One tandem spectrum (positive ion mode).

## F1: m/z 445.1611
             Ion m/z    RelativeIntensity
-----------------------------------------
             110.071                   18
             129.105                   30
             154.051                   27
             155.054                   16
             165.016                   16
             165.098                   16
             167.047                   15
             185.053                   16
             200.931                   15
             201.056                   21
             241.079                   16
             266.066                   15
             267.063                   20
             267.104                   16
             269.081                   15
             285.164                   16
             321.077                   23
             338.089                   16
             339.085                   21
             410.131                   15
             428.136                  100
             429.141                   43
Losses from the precursor: NH3 to 428.136. Small ions: 110.071 C5H8N3+. Commonly read as 110.071 (histidine immonium), though other structures fit. No confident formula. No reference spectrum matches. Eluted at 4.1 min.

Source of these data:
Organism listed for the study: Pseudomonas aeruginosa group
Mass spectrometer: maXis
Sample metadata: material: sputum (uncultured); health: cystic fibrosis
Dataset: WinCF pH Experiments
